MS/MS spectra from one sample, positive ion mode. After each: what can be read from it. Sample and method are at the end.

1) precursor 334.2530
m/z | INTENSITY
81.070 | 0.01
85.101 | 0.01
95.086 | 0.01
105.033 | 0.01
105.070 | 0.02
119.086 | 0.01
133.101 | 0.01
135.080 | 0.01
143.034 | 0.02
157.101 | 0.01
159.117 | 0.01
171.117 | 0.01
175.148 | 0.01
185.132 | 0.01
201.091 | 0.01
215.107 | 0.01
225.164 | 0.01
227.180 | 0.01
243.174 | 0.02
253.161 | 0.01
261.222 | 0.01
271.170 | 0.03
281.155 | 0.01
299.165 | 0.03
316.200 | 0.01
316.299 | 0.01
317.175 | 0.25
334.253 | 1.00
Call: By mass alone: 105.070 C8H9+, 85.101 C6H13+. Eluted at 9.6 min.

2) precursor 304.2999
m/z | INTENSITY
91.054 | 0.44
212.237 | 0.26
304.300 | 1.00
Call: [M]+ of C21H38N: Benzododecinium, CCCCCCCCCCCC[N+](C)(C)Cc1ccccc1, or an isomer much like it. Likely class: Benzene and substituted derivatives. Eluted at 9.8 min.
Chance of each structure for C21H38N [M]+: Benzododecinium, CCCCCCCCCCCC[N+](C)(C)Cc1ccccc1 (0.97) | none of these (0.03)
Peak assignments: m/z 91.054 C7H7+ | m/z 212.237 C14H30N+ (loss of C7H8) | m/z 304.300 precursor

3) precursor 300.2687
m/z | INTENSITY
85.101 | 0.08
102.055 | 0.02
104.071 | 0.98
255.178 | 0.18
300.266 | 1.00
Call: By mass alone: 85.101 C6H13+. Eluted at 9.9 min.

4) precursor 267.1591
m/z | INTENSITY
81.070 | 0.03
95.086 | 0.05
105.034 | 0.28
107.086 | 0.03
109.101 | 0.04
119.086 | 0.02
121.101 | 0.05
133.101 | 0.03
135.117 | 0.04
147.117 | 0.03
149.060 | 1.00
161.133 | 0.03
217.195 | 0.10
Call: Tentatively 2-(2-butoxyethoxy)ethyl benzoate, CCCCOCCOCCOC(=O)c1ccccc1 (C15H22O4, [M+H]+). Likely class: Benzene and substituted derivatives. Eluted at 10.1 min.
Chance of each structure for C15H22O4 [M+H]+: 2-(2-butoxyethoxy)ethyl benzoate, CCCCOCCOCCOC(=O)c1ccccc1 (0.68) | none of these (0.32)
Peak assignments: m/z 95.086 C7H11+ (loss of C8H12O4) | m/z 105.034 C7H5O+ (loss of C8H18O3) | m/z 121.101 C9H13+ (loss of C6H10O4) | m/z 135.117 C10H15+ (loss of C5H8O4) | m/z 149.060 C9H9O2+ (loss of C6H14O2)

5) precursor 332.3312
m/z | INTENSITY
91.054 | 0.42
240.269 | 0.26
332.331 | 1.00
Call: [M]+ of C23H42N: Benzyl-dimethyl-tetradecylammonium, CCCCCCCCCCCCCC[N+](C)(C)Cc1ccccc1, or an isomer much like it. Likely class: Benzene and substituted derivatives. Eluted at 10.1 min.
Chance of each structure for C23H42N [M]+: Benzyl-dimethyl-tetradecylammonium, CCCCCCCCCCCCCC[N+](C)(C)Cc1ccccc1 (0.97) | none of these (0.03)
Peak assignments: m/z 91.054 C7H7+ | m/z 240.269 C16H34N+ (loss of C7H8) | m/z 332.331 precursor

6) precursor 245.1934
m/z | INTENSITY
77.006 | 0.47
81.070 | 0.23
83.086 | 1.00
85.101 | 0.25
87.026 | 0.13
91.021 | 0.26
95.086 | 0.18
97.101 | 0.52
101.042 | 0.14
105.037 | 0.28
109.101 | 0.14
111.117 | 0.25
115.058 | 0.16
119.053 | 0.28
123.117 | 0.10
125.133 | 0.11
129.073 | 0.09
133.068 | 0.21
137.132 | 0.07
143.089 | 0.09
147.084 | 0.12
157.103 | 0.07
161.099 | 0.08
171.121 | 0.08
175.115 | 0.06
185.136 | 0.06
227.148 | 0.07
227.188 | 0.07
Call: Ranked ion formulas (unconfirmed): C14H29OS+ 0.67. The first would be C14H28OS as [M+H]+. If C14H29OS+: assigned ions: 185.136 C11H21S+, 175.115 C9H19OS+, 171.121 C10H19S+, 161.099 C8H17OS+, 147.084 C7H15OS+, 143.089 C8H15S+, 137.132 C10H17+, 133.068 C6H13OS+, 129.073 C7H13S+, 125.133 C9H17+, 123.117 C9H15+, 119.053 C5H11OS+, 115.058 C6H11S+, 111.117 C8H15+, 109.101 C8H13+, 105.037 C4H9OS+, 101.042 C5H9S+, 97.101 C7H13+, 95.086 C7H11+, 91.021 C3H7OS+, 87.026 C4H7S+, 85.101 C6H13+, 83.086 C6H11+, 81.070 C6H9+, 77.006 C2H5OS+. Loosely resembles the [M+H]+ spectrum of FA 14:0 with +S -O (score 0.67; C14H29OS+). Eluted at 10.1 min.

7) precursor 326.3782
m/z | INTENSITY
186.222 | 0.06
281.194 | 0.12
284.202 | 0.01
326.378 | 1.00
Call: Ion formula probably C22H48N+. Eluted at 10.3 min.

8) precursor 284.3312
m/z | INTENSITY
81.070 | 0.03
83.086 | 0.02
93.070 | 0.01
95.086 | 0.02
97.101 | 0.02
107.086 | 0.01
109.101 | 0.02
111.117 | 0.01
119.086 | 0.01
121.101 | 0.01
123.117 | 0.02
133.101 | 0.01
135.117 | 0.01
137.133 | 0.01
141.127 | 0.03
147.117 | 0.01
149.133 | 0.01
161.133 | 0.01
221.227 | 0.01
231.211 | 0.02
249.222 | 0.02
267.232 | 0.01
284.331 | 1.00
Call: Ion formula probably C19H42N+. This scan alone may not settle the call. Eluted at 10.3 min.

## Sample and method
Source given for the study: environmental samples
Instrument: Q Exactive
Preparation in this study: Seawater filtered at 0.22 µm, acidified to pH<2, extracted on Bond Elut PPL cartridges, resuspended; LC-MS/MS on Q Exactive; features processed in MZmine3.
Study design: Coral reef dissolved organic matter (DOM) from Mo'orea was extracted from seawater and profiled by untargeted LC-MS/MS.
Setting: coral reef, Mo'orea
Method: Q Exactive LC-MS/MS, PPL extract
Material: seawater DOM (PPL extract)
Project: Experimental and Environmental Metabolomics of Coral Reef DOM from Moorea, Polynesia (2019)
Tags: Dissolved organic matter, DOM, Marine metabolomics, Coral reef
